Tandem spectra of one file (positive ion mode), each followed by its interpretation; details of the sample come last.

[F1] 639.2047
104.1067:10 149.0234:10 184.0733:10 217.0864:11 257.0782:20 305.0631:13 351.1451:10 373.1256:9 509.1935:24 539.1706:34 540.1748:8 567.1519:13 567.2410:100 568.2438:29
Ion formula C31H36NaO13+; adduct and structure open. This scan alone may not settle the call. Retention time: 1106 s.

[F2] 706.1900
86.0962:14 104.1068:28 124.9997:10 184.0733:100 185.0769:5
Fragments with one fitting formula: 104.1068 C5H14NO+, 86.0962 C5H12N+. Possible markers: 104.1068 (choline). Retention time: 1069 s.

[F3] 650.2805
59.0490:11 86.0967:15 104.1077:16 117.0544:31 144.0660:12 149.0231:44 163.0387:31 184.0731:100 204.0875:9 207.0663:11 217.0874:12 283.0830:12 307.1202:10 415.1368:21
Fragments with one fitting formula: 117.0544 C5H9O3+, 86.0967 C5H12N+, 59.0490 C3H7O+. Retention time: 1103 s.

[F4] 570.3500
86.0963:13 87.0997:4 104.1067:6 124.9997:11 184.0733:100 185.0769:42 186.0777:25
Fragments with one fitting formula: 104.1067 C5H14NO+, 86.0963 C5H12N+. Retention time: 1065 s.

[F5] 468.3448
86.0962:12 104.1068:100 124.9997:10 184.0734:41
Probably LPC O-15:0, C23H50NO6P, as [M+H]+. Retention time: 1076 s.
Peak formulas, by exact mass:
  184.0734 C5H15NO4P+
  124.9997 C2H6O4P+
  104.1068 C5H14NO+
  86.0962 C5H12N+

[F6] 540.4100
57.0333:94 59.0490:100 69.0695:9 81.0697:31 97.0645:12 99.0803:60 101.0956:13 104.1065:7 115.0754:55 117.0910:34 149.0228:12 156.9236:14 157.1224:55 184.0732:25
C27H58NO9+; most likely C27H54O9 as [M+NH4]+. No structure assigned. Likely class: Organooxygen compounds. Retention time: 1079 s.
Ranked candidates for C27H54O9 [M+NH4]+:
  19% C=CCOCC(C)OCC(C)OCC(C)OCC(C)OCC(C)OCC(C)OCC(C)OCC(C)O (in silico)
  3% C=CCOC(C)COC(C)COC(C)COC(C)COC(C)COC(C)COC(C)COC(C)CO (in silico)
  78% something else
Peak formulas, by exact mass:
  184.0732 C9H12O4+•
  157.1224 C9H17O2+
  149.0228 C8H5O3+
  117.0910 C6H13O2+
  115.0754 C6H11O2+
  101.0956 C6H13O+
  99.0803 C6H11O+
  97.0645 C6H9O+
  81.0697 C6H9+
  69.0695 C5H9+
  59.0490 C3H7O+
  57.0333 C3H5O+

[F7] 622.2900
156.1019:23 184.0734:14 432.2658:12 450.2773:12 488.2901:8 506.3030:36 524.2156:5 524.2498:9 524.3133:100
Precursor loses H3PO4 to 524.3133. Fragments with one fitting formula: 156.1019 C8H14NO2+. Retention time: 1086 s.

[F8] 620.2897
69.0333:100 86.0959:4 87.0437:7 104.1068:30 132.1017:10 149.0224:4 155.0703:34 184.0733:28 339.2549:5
Ion formula probably C28H46NO14+. Retention time: 1077 s.
Peak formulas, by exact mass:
  184.0733 C9H12O4+•
  155.0703 C8H11O3+
  149.0224 C8H5O3+
  87.0437 C4H7O2+
  69.0333 C4H5O+

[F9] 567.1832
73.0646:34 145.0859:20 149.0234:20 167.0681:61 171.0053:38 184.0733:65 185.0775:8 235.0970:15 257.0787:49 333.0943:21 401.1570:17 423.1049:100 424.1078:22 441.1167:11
Fragments with one fitting formula: 145.0859 C7H13O3+, 73.0646 C4H9O+. Retention time: 1101 s.

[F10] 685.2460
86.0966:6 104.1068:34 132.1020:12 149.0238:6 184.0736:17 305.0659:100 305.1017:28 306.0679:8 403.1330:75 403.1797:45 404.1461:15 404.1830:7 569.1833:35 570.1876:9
Ion formula probably C33H42NaO14+. Retention time: 1078 s.
Peak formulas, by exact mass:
  569.1833 C24H34NaO14+
  404.1461 C21H24O8+•
  403.1797 C15H31O12+
  305.1017 C16H17O6+
  305.0659 C15H13O7+
  184.0736 C9H12O4+•
  149.0238 C8H5O3+

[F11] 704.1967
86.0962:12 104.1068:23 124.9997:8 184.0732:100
Fragments with one fitting formula: 104.1068 C5H14NO+, 86.0962 C5H12N+. Possible markers: 104.1068 (choline). Candidate ion formulas, none certain: C34H35NNaO14+ (score 0.09, explains 100%). Retention time: 1078 s.

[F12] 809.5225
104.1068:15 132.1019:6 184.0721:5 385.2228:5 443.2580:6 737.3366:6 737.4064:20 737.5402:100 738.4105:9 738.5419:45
C39H78NaO15+; most likely C39H78O15 as [M+Na]+. No structure assigned. Another ion of the same compound would help confirm this. Retention time: 1094 s.
Peak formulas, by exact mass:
  443.2580 C30H35O3+
  385.2228 C20H33O7+

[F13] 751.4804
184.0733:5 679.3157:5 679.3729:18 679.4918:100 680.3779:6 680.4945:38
Ion formula probably C36H72NaO14+. Another ion of the same compound would help confirm this. Retention time: 1056 s.

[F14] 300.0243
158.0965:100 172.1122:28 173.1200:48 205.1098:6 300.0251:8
No confident match or formula. Retention time: 1070 s.

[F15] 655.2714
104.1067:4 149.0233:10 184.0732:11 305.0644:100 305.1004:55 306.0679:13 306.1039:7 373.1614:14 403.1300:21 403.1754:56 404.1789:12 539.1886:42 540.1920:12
Ion formula probably C33H44NaO12+. Retention time: 1090 s.
Peak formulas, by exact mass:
  539.1886 C27H32NaO10+
  403.1754 C22H27O7+
  373.1614 C19H26NaO6+
  305.0644 C15H13O7+
  184.0732 C9H12O4+•
  149.0233 C8H5O3+

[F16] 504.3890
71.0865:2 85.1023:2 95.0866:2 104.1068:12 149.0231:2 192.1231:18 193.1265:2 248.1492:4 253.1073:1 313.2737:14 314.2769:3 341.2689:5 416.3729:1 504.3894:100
Candidate ion formulas, none certain: C27H54NO7+ (score 0.78, explains 70%). If C27H54NO7+: fragments: 416.3729 C24H50NO4+, 341.2689 C20H37O4+, 313.2737 C19H37O3+, 253.1073 C13H17O5+, 248.1492 C11H22NO5+, 192.1231 C8H18NO4+, 149.0231 C8H5O3+. Retention time: 1052 s.

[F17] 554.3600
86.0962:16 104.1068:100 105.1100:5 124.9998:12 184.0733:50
Ion formula probably C30H53NO6P+. Likely class: Glycerophospholipids. Retention time: 1081 s.
Peak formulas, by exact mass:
  184.0733 C5H15NO4P+
  124.9998 C2H6O4P+
  104.1068 C5H14NO+
  86.0962 C5H12N+

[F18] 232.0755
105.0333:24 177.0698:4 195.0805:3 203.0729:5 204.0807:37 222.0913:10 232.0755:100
Likely 2-Cyano-3,3-diphenylacrylic acid, N#CC(C(=O)O)=C(c1ccccc1)c1ccccc1 (C16H11NO2, [M+H-H2O]+). Likely class: Benzene and substituted derivatives. Retention time: 1101 s.
Ranked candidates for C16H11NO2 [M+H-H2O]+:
  80% 2-Cyano-3,3-diphenylacrylic acid, N#CC(C(=O)O)=C(c1ccccc1)c1ccccc1
  20% something else
Peak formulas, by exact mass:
  232.0755 precursor
  204.0807 C15H10N+ (loss of CO)
  203.0729 C15H9N+•
  177.0698 C14H9+ (loss of C2HNO)
  105.0333 C7H5O+

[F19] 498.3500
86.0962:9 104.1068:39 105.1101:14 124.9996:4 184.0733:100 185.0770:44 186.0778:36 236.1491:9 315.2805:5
Fragments with one fitting formula: 104.1068 C5H14NO+, 86.0962 C5H12N+. Possible markers: 104.1068 (choline). Retention time: 1096 s.

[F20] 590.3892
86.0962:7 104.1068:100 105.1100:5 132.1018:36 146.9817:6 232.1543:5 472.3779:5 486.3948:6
Fragments with one fitting formula: 132.1018 C6H14NO2+, 104.1068 C5H14NO+, 86.0962 C5H12N+. Possible markers: 104.1068 (choline). Retention time: 1074 s.

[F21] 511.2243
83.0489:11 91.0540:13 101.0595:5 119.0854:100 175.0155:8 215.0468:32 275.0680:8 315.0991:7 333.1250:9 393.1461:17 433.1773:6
Ion formula probably C29H36O6P+. Retention time: 1102 s.
Ranked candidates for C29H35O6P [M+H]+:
  10% CC(C)(c1ccccc1)c1ccc(OP2(=O)OCC(CO)(CO)CO2)c(C(C)(C)c2ccccc2)c1 (in silico)
  90% something else
Peak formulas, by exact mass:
  433.1773 C23H30O6P+ (loss of C6H6)
  393.1461 C20H26O6P+
  333.1250 C18H22O4P+
  315.0991 C14H20O6P+
  275.0680 C11H16O6P+
  215.0468 C9H12O4P+
  175.0155 C6H8O4P+
  119.0854 C9H11+
  101.0595 C5H9O2+
  91.0540 C7H7+
  83.0489 C5H7O+

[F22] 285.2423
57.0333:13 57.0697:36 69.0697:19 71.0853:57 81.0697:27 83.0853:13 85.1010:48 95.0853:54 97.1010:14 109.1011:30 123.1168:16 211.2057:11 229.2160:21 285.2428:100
C17H33O3+; most likely C17H34O4 as [M+H-H2O]+. No structure assigned. Likely class: Glycerolipids. Retention time: 1055 s.
Peak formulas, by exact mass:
  285.2428 precursor
  229.2160 C14H29O2+ (loss of C3H4O)
  211.2057 C14H27O+ (loss of C3H6O2)
  123.1168 C9H15+
  109.1011 C8H13+
  97.1010 C7H13+
  95.0853 C7H11+
  85.1010 C6H13+
  83.0853 C6H11+
  81.0697 C6H9+
  71.0853 C5H11+
  69.0697 C5H9+
  57.0697 C4H9+
  57.0333 C3H5O+

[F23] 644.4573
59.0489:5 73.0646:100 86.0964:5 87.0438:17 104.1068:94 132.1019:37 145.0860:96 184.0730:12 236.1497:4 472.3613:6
Ion formula probably C31H66NO12+. Retention time: 1074 s.
Peak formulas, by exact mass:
  236.1497 C10H22NO5+
  184.0730 C9H12O4+•
  145.0860 C7H13O3+
  87.0438 C4H7O2+
  73.0646 C4H9O+
  59.0489 C3H7O+

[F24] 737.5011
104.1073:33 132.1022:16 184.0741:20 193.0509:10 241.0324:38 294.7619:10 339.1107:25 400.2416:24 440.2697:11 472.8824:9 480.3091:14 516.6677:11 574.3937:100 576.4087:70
Ion formula probably C36H74NaO13+. Another ion of the same compound would help confirm this. Retention time: 1057 s.

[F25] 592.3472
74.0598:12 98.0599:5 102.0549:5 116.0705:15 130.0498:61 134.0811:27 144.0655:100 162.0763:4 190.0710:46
Candidate ion formulas, none certain: C32H50NO9+ (score 0.82, explains 96%). If C32H50NO9+: main product ions: 190.0710 C7H12NO5+, 162.0763 C6H12NO4+. Retention time: 1050 s.

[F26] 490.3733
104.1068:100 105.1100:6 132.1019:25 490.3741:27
Likely LDGCC 16:0, CCCCCCCCCCCCCCCC(=O)OCC(O)COC(OCC[N+](C)(C)C)C(=O)[O-] or a close isomer (C26H51NO7, [M+H]+). Retention time: 1065 s.
Ranked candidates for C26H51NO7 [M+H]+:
  84% LDGCC 16:0, CCCCCCCCCCCCCCCC(=O)OCC(O)COC(OCC[N+](C)(C)C)C(=O)[O-]
  16% something else
Peak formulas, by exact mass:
  490.3741 precursor
  132.1019 C6H14NO2+
  104.1068 C5H14NO+

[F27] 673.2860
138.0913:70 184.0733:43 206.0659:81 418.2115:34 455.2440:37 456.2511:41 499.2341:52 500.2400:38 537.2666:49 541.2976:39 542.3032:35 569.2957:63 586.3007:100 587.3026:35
Fragments with one fitting formula: 138.0913 C8H12NO+. Retention time: 1081 s.

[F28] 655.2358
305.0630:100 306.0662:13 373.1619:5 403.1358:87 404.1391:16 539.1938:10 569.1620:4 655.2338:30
Ion formula probably C32H40NaO13+. Retention time: 1098 s.
Peak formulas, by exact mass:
  655.2338 precursor
  569.1620 C27H30NaO12+ (loss of C5H10O)
  403.1358 C19H24NaO8+
  373.1619 C19H26NaO6+
  305.0630 C13H14NaO7+

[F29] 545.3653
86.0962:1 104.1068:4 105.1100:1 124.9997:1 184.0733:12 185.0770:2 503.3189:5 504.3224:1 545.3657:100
Precursor loses C3H6 to 503.3189. Fragments with one fitting formula: 104.1068 C5H14NO+, 86.0962 C5H12N+. Possible markers: 104.1068 (choline). Retention time: 1075 s.

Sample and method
Source given for the study: environmental samples
MS platform: Q Exactive
Preparation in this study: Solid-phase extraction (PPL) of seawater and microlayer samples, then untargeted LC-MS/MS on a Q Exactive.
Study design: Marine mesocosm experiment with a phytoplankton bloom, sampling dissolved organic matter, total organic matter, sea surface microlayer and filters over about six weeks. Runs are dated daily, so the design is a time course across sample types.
Setting: seaspray mesocosm
Material: total organic matter
Extract: solid-phase extraction (PPL)
Dataset: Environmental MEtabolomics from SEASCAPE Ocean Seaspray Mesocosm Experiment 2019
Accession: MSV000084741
